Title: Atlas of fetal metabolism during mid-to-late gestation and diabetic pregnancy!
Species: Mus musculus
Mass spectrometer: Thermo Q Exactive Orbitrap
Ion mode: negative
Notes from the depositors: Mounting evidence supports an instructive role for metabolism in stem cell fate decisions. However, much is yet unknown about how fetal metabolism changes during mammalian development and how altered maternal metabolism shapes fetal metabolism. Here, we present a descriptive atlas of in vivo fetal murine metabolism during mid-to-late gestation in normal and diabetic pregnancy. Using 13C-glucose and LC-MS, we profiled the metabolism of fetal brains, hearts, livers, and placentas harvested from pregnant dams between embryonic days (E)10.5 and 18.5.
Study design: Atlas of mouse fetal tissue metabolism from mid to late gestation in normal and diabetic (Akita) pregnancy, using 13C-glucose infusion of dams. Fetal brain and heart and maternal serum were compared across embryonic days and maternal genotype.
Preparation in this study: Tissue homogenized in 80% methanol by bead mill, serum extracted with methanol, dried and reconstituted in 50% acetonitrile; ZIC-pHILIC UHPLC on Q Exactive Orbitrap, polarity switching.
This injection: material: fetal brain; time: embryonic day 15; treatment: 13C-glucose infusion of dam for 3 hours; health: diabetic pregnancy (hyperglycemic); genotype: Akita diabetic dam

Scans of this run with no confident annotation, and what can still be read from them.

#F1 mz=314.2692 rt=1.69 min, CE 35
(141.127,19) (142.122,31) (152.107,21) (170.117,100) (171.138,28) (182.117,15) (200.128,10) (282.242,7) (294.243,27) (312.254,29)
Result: The ion is C18H36NO3-.

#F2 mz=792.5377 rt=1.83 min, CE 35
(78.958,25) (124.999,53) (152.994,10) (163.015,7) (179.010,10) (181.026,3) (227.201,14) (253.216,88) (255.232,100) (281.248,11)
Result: [M-H]- of C41H80NO11P; a weak lead is CCCCCCCCCCCCCCCC(=O)OCC(COP(=O)(O)OCCNC(=O)OCCOC)OC(=O)CCCCCCCCCCCCCCC or something close to it. (p = 0.51).
Peaks: m/z 281.248 C18H33O2- | m/z 255.232 C16H31O2- | m/z 253.216 C16H29O2- | m/z 227.201 C14H27O2-
Ranked candidates for C41H80NO11P [M-H]-: CCCCCCCCCCCCCCCC(=O)OCC(COP(=O)(O)OCCNC(=O)OCCOC)OC(=O)CCCCCCCCCCCCCCC, p=0.51 | none of these, p=0.49

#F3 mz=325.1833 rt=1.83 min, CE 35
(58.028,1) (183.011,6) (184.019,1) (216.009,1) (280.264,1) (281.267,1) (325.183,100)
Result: The ion is C18H29O3S-.

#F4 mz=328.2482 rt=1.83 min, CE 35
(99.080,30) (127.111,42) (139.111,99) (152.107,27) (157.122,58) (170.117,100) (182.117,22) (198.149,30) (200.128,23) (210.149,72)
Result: Ion C18H34NO4-, likely [M-H]- of C18H35NO4; structure open.

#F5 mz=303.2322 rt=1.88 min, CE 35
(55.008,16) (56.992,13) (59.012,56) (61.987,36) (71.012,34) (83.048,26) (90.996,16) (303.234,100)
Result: Best ion formula, uncertain: C20H31O2-.

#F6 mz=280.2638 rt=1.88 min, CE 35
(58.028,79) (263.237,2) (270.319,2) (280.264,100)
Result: Best ion formula, uncertain: C18H34NO-.

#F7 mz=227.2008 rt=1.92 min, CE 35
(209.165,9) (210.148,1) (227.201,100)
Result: Best ion formula, uncertain: C14H27O2-. A better scan would help confirm this.

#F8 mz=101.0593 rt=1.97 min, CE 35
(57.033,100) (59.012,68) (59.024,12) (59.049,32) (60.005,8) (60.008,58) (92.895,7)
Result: Neutral losses: C2H2O to 59.049, C3H6 to 59.012.

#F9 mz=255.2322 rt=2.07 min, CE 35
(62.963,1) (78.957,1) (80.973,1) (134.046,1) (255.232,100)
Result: The ion is C16H31O2-.

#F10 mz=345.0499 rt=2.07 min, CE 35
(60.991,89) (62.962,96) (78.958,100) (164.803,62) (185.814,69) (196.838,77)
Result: Likely inorganic or metal-containing ion. (p = 0.80)

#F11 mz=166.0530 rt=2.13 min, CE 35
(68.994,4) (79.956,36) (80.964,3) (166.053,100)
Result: Likely inorganic or metal-containing ion. A better scan would help confirm this. (p = 0.78)

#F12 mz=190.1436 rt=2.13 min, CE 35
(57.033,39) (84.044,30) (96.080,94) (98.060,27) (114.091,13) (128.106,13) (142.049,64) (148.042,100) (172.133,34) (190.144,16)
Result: The ion is C9H20NO3-. A better scan would help confirm this.

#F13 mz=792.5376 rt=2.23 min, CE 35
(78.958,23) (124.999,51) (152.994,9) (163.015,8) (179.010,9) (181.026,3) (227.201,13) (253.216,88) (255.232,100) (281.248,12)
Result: [M-H]- of C41H80NO11P; a weak lead is CCCCCCCCCCCCCCCC(=O)OCC(COP(=O)(O)OCCNC(=O)OCCOC)OC(=O)CCCCCCCCCCCCCCC or something close to it. (p = 0.51).
Peaks: m/z 281.248 C18H33O2- | m/z 255.232 C16H31O2- | m/z 253.216 C16H29O2- | m/z 227.201 C14H27O2-
Ranked candidates for C41H80NO11P [M-H]-: CCCCCCCCCCCCCCCC(=O)OCC(COP(=O)(O)OCCNC(=O)OCCOC)OC(=O)CCCCCCCCCCCCCCC, p=0.51 | none of these, p=0.49

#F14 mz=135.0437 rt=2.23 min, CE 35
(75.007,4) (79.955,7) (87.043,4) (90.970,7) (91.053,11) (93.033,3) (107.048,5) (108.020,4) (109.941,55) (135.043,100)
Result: Neutral losses: CO2 to 91.053. By mass alone: 108.020 C4H2N3O-.

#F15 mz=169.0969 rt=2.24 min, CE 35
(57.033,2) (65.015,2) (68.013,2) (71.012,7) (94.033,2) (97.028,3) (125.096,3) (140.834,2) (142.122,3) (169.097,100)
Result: Best ion formula, uncertain: C8H13N2O2-. The call may need more than this one scan.
